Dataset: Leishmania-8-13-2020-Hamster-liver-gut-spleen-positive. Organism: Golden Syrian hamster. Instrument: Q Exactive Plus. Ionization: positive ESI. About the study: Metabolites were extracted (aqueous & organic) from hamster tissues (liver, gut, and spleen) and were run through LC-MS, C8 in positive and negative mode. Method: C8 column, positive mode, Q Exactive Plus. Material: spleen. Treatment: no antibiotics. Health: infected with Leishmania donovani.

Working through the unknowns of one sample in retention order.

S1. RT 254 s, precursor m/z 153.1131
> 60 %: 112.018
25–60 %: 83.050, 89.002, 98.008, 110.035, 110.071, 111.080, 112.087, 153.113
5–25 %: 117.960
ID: Best ion formula, uncertain: C7H13N4+.

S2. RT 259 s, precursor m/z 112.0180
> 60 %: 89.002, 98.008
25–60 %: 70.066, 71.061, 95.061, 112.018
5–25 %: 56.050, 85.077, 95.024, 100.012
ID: Unknown.

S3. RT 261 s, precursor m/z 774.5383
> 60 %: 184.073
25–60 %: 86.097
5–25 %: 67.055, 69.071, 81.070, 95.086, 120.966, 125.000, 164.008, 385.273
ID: Ion formula C45H77NO7P+; adduct and structure open. Likely class: Glycerophospholipids. This scan alone may not settle the call. Confidence 0.94.
Assigned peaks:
67.055 = C5H7+
69.071 = C5H9+
81.070 = C6H9+
86.097 = C5H12N+
95.086 = C7H11+
125.000 = C2H6O4P+
184.073 = C5H15NO4P+

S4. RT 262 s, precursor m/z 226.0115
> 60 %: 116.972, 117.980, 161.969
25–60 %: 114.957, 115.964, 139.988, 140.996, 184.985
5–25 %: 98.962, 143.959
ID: Reads as inorganic or metal-containing ion. Confidence 0.80.

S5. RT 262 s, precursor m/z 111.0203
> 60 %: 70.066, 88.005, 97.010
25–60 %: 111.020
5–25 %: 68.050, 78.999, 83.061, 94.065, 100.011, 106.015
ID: No annotation.

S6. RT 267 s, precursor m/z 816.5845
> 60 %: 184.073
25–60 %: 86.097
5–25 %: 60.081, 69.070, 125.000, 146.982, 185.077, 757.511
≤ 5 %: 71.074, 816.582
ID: Best ion formula, uncertain: C46H84NNaO7P+. Likely class: Glycerophospholipids. Confidence 0.57.
Assigned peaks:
60.081 = C3H10N+
69.070 = C5H9+
86.097 = C5H12N+
146.982 = C2H5NaO4P+
816.582 = C46H84NNaO7P+ precursor

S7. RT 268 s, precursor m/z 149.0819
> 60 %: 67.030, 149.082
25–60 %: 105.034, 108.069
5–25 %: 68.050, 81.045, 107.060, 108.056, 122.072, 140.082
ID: Ion C7H9N4+, likely [M+H]+ of C7H8N4; structure open. Confidence 0.79.
Chance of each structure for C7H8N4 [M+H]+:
(4,6-Dimethylpyrimidin-2-yl)cyanamide, Cc1cc(C)nc(NC#N)n1 0.17
(2,6-dimethylpyrimidin-4-yl)cyanamide, Cc1cc(NC#N)nc(C)n1 0.10
5,7-dimethyl-[1,2,4]triazolo[1,5-a]pyrimidine, Cc1cc(C)n2ncnc2n1 0.06
not listed 0.67
Assigned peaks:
67.030 = C3H3N2+ (C4H6N2 lost)
68.050 = C4H6N+ (C3H3N3 lost)
81.045 = C4H5N2+ (C3H4N2 lost)
107.060 = C6H7N2+ (CH2N2 lost)
108.056 = C5H6N3+ (C2H3N lost)
108.069 = C6H8N2+•
122.072 = C6H8N3+ (HCN lost)
149.082 = C7H9N4+ precursor

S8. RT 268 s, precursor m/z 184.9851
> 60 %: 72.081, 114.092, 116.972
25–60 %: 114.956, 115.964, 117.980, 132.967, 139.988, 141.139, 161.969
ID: Reads as inorganic or metal-containing ion. This scan alone may not settle the call. Confidence 0.78.

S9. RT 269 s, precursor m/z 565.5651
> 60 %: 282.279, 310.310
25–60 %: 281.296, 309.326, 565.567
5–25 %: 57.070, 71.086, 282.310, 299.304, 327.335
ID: [M+H]+ of C36H72N2O2; probably N-[2-(hexadecanoylamino)ethyl]octadecanamide, CCCCCCCCCCCCCCCCCC(=O)NCCNC(=O)CCCCCCCCCCCCCCC or a near isomer. Likely class: Fatty Acyls. Confidence 0.73.
Chance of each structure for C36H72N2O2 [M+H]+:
N-[2-(hexadecanoylamino)ethyl]octadecanamide, CCCCCCCCCCCCCCCCCC(=O)NCCNC(=O)CCCCCCCCCCCCCCC 0.73
not listed 0.27
Assigned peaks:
57.070 = C4H9+
71.086 = C5H11+
281.296 = C18H37N2+
282.279 = C18H36NO+
309.326 = C20H41N2+
310.310 = C20H40NO+
565.567 = C36H73N2O2+ precursor

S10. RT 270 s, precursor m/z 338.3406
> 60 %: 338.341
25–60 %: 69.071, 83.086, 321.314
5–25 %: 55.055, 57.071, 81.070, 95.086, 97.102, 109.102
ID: Ion C22H44NO+, likely [M+H]+ of C22H43NO; structure open. Likely class: Fatty Acyls. This scan alone may not settle the call. Confidence 0.90.
Assigned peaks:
55.055 = C4H7+
57.071 = C4H9+
69.071 = C5H9+
81.070 = C6H9+
83.086 = C6H11+
95.086 = C7H11+
97.102 = C7H13+
109.102 = C8H13+
338.341 = C22H44NO+ precursor

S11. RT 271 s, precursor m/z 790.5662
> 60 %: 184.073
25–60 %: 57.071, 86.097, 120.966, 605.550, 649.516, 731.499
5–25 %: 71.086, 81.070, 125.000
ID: Best ion formula, uncertain: C44H82NNaO7P+. Another ion of the same compound would help confirm this. Confidence 0.76.
Assigned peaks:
57.071 = C4H9+
71.086 = C5H11+
81.070 = C6H9+
86.097 = C5H12N+
731.499 = C41H73NaO7P+ (C3H9N lost)

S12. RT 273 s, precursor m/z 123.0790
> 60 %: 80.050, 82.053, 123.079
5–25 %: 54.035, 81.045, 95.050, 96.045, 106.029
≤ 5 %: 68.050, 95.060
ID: Fragments with one fitting formula: 95.050 C6H7O+, 81.045 C4H5N2+, 80.050 C5H6N+, 54.035 C3H4N+.

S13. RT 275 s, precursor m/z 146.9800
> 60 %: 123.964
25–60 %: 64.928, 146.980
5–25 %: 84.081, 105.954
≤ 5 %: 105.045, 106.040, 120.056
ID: Probably not a sample metabolite as such: magnesium adduct ion, MgC2H4N2O2Cl+. Confidence 0.69.

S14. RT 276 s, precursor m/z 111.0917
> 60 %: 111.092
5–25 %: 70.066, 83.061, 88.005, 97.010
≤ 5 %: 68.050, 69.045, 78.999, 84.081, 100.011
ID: Ion formula C6H11N2+; adduct and structure open.

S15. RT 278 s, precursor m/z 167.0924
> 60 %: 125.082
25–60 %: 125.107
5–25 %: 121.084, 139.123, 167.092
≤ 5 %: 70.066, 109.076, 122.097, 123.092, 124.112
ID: Ion C7H11N4O+, likely [M+H]+ of C7H10N4O; structure open. Confidence 0.70.
Chance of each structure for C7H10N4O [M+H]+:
CC(=O)Nc1nc(C)nc(C)n1 (in silico) 0.07
CC(=O)Nc1nnc(C)c(C)n1 (in silico) 0.05
not listed 0.88
Assigned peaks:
70.066 = C4H8N+ (C3H3N3O lost)
125.082 = C5H9N4+ (C2H2O lost)
167.092 = C7H11N4O+ precursor
